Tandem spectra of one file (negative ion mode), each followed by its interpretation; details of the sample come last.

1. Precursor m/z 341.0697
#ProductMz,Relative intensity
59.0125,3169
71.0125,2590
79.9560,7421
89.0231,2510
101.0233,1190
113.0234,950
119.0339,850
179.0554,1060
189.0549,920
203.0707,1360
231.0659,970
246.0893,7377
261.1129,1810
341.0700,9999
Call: Likely formula C15H18O7S ([M-H]-, ion C15H17O7S-). Energy setting: 27.5.

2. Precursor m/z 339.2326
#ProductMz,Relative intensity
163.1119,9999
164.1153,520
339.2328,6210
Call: [M-H]- of C23H32O2; best candidate, uncertain: 2,2`-Methylenebis(6-tert-butyl-p-cresol), Cc1cc(Cc2cc(C)cc(C(C)(C)C)c2O)c(O)c(C(C)(C)C)c1. Energy setting: 27.5.

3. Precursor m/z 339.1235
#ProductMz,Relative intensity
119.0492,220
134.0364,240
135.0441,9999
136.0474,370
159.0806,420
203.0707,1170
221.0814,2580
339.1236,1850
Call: Likely formula C20H20O5 ([M-H]-, ion C20H19O5-). Energy setting: 27.5.

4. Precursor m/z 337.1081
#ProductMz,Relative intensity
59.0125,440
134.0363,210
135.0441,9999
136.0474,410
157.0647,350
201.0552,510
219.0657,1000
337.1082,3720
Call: Likely formula C20H18O5 ([M-H]-, ion C20H17O5-). Energy setting: 27.5.

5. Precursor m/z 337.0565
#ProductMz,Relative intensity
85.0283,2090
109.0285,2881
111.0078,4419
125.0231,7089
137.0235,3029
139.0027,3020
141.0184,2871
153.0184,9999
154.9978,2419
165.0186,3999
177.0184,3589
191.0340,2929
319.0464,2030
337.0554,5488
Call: Likely formula C15H14O9 ([M-H]-, ion C15H13O9-). Energy setting: 27.5.

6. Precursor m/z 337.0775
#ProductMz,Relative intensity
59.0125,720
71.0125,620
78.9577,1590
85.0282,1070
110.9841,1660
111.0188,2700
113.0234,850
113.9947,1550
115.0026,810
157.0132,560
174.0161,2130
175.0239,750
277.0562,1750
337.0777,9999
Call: Ion formula C12H17O11-; adduct and structure open. Energy setting: 27.5.

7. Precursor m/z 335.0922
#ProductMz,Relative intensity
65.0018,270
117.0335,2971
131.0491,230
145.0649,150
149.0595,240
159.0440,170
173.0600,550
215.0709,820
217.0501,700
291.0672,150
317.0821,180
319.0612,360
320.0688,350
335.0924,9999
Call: Ion formula C20H15O5-; adduct and structure open. Energy setting: 27.5.

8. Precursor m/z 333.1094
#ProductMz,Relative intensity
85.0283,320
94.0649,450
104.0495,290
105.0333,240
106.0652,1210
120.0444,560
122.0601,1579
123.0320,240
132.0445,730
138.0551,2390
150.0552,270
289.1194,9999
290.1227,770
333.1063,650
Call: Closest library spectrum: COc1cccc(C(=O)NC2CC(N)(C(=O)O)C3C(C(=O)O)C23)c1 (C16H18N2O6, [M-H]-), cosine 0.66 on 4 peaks; too weak to name it. Formula: undetermined. Mass differences fit CO2 to 289.1194. Energy setting: 27.5.

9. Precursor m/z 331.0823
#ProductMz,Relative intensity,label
85.0646,3149,
111.0440,1230,
123.0441,910,
153.0548,9999,
177.0184,2340,C9H5O4-
179.0341,1710,C9H7O4-
180.0421,980,
181.0500,1739,C9H9O4-
207.0292,2649,C10H7O5-
213.0553,1260,C13H9O3-
300.0283,1570,
303.0870,1200,C16H15O6-
313.0714,6967,C17H13O6-
331.0820,1780,C17H15O7- (precursor)
Call: Ion formula C17H15O7-; adduct and structure open. Class: Flavonoids. (p = 0.98). Energy setting: 27.5.

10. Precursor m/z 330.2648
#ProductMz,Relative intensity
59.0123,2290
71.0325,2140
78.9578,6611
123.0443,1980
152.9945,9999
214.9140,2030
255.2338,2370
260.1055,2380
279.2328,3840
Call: Ion formula probably C18H36NO4-. Much of the strong signal is not assigned to this ion. Energy setting: 27.5.

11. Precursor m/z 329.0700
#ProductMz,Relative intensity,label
59.0126,820,
79.9560,600,
96.9588,8930,
107.0491,560,
137.0231,480,
176.0829,980,
204.0788,1560,C12H12O3-•
216.0786,570,
219.1026,860,C13H15O3-
231.1020,1789,C14H15O3-
249.1130,9999,C14H17O4-
250.1157,550,
299.0178,490,
329.0691,8329,C14H17O7S- (precursor)
Call: Likely formula C14H18O7S ([M-H]-, ion C14H17O7S-). (p = 0.73). Energy setting: 27.5.

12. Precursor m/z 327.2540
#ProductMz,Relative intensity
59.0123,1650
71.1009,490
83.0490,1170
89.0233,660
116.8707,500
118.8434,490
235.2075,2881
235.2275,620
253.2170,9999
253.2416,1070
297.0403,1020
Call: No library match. Candidate ion formulas, none certain: C19H35O4- (37% of fragment height). If right, neutral C19H36O4, [M-H]-. If C19H35O4-: main product ions: 253.2170 C16H29O2-, 235.2075 C16H27O-. Energy setting: 27.5.

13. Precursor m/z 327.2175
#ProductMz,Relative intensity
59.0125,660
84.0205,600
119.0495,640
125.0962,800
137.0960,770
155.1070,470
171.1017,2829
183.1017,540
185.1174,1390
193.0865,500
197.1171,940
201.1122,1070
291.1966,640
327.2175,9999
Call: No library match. Formula: undetermined. Mass differences fit 2 H2O to 291.1966. Energy setting: 27.5.

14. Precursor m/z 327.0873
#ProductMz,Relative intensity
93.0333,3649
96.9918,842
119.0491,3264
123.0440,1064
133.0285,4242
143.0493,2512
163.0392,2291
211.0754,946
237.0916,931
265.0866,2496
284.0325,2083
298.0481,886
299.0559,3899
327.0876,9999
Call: The ion at 163.0392 would be the monomer if this is a proton-bound dimer. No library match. Formula: undetermined. Mass differences fit C2H4 to 299.0559. Energy setting: 27.5.

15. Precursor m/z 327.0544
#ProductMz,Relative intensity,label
59.0125,530,
79.0542,500,
96.9589,6918,
111.0441,310,
171.0806,240,
173.0963,920,C12H13O-
189.0910,370,
190.0267,370,
203.0712,310,
217.0864,2890,C13H13O3-
245.0814,800,C14H13O4-
247.0972,9999,C14H15O4-
248.1014,670,
327.0540,8217,C14H15O7S- (precursor)
Call: Ion formula probably C14H15O7S-. (p = 0.59). Energy setting: 27.5.

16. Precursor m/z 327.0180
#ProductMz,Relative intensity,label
59.0125,1040,
119.0492,2180,
125.0234,1220,
135.0804,1360,
137.0235,1420,C7H5O3-
159.0804,1810,
161.0598,2881,
163.0393,1639,C9H7O3-
179.0702,1070,
203.0707,7319,C12H11O3-
229.0497,1090,
247.0610,9999,C13H11O5-
299.0571,900,
327.0176,9159,C13H11O8S- (precursor)
Call: Likely formula C13H12O8S ([M-H]-, ion C13H11O8S-). (p = 0.80). Energy setting: 27.5.

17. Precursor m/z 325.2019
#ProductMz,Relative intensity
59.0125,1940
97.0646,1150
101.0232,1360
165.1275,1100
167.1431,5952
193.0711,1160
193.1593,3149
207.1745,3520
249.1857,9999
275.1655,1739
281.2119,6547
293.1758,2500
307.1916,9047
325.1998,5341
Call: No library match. Candidate ion formulas, none certain: C18H29O5- (45% of fragment height). If right, neutral C18H30O5, [M-H]-. If C18H29O5-: main product ions: 307.1916 C18H27O4-, 293.1758 C17H25O4-, 281.2119 C17H29O3-, 275.1655 C17H23O3-, 249.1857 C16H25O2-, 193.1593 C13H21O-. Mass differences fit H2O to 307.1916, CH4O to 293.1758, CO2 to 281.2119, C5H8O4 to 193.1593. Energy setting: 27.5.

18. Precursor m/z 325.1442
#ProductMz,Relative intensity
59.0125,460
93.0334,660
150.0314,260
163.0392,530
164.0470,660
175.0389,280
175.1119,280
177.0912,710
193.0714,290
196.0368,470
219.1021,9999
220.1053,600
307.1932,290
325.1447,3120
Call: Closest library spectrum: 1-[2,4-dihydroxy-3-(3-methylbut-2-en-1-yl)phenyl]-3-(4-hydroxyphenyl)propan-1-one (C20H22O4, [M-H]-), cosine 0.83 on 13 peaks; too weak to name it. Formula: undetermined. Energy setting: 27.5.

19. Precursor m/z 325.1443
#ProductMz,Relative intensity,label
59.0125,1060,
71.0125,390,
101.0231,430,
109.0282,1120,
183.0115,650,
187.0756,490,C12H11O2-
193.0706,730,
203.1074,400,C13H15O2-
253.0507,1470,C15H9O4-
254.0582,610,C15H10O4-•
255.0662,1780,C15H11O4-
267.0662,2400,C16H11O4-
309.1142,500,C19H17O4-
325.1448,9999,C20H21O4- (precursor)
Call: Likely formula C20H22O4 ([M-H]-, ion C20H21O4-). (p = 0.86). Energy setting: 27.5.
Ranked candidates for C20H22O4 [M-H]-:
  0.22 COc1cc(O)cc(C=Cc2ccc(O)c(O)c2)c1CC=C(C)C
  0.06 CCCCOc1ccc(C=CC(=O)c2ccc(O)cc2)cc1OC
  0.04 COc1cc(C=Cc2cc(O)c(CC=C(C)C)c(O)c2)ccc1O
  0.68 something else

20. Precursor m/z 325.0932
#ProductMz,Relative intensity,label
59.0125,950,
72.9917,360,
75.0075,2690,
85.0281,320,
96.9590,330,
126.0372,1269,
131.0340,390,
134.0363,3420,
142.0652,1930,
149.0446,9999,C5H9O5-
152.0531,500,
193.0498,2459,C10H9O4-
193.0705,480,
222.0228,830,
Call: Ion formula probably C15H17O8-. Class: Cinnamic acids and derivatives. (p = 0.58). Energy setting: 27.5.

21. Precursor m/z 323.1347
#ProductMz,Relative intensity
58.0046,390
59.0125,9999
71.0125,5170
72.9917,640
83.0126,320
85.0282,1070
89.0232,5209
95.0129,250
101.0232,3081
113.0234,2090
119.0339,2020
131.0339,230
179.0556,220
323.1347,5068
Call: Ion formula probably C13H23O9-. The call may need more than this one scan. Energy setting: 27.5.

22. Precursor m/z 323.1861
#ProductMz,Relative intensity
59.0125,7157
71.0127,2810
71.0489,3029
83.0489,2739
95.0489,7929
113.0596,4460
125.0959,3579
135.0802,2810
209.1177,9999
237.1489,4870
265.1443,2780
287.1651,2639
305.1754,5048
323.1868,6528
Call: Ion formula probably C18H27O5-. The call may need more than this one scan. Energy setting: 27.5.

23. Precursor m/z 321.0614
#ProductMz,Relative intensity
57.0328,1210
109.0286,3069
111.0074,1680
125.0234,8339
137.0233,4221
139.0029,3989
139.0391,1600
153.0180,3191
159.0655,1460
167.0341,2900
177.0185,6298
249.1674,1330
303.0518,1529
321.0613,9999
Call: Ion formula C15H13O8-; adduct and structure open. Energy setting: 27.5.

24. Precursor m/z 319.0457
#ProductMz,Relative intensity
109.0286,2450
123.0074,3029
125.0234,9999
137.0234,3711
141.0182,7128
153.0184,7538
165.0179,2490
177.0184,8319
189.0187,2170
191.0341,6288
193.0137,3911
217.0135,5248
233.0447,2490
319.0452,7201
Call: Ion formula probably C15H11O8-. The call may need more than this one scan. Energy setting: 27.5.

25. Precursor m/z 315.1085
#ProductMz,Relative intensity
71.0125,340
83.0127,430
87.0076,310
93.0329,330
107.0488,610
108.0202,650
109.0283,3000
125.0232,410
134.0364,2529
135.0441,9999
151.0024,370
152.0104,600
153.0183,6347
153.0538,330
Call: Ion formula probably C14H19O8-. The call may need more than this one scan. Energy setting: 27.5.

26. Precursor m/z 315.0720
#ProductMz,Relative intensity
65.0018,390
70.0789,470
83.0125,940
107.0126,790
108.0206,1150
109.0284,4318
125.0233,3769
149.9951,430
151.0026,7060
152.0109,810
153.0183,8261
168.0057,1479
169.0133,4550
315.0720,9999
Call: Ion formula probably C13H15O9-. The call may need more than this one scan. Energy setting: 27.5.

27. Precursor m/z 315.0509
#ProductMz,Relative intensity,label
107.0126,280,
135.0441,270,
148.0155,260,
151.0027,630,
243.0293,200,
271.0243,240,
272.0324,1650,C14H8O6-•
300.0273,9999,C15H8O7-•
301.0309,750,
315.0509,4751,C16H11O7- (precursor)
Call: Likely Isorhamnetin, COc1cc(-c2oc3cc(O)cc(O)c3c(=O)c2O)ccc1O or a close isomer (C16H12O7, [M-H]-). Class: Flavonoids. (p = 0.79). Energy setting: 27.5.
Ranked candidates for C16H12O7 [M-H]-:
  0.36 Isorhamnetin, COc1cc(-c2oc3cc(O)cc(O)c3c(=O)c2O)ccc1O
  0.14 Tamarixetin, COc1ccc(-c2oc3cc(O)cc(O)c3c(=O)c2O)cc1O
  0.03 3-O-methylquercetin, COc1c(-c2ccc(O)c(O)c2)oc2cc(O)cc(O)c2c1=O
  0.47 something else

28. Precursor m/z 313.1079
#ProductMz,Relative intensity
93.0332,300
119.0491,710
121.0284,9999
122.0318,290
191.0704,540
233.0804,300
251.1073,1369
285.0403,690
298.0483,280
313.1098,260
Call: Likely formula C18H18O5 ([M-H]-, ion C18H17O5-). Energy setting: 27.5.

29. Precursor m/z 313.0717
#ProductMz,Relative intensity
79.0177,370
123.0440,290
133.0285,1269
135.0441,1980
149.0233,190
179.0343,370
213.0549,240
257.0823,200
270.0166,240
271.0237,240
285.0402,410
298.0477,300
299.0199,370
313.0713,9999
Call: Likely formula C17H14O6 ([M-H]-, ion C17H13O6-). Energy setting: 27.5.

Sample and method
Species named by the depositors: Cyperus rotundus
Acquired on: Q Exactive
Project: Reference metabolome of Cyperus rotundus, several tissues, redundant spectra removed
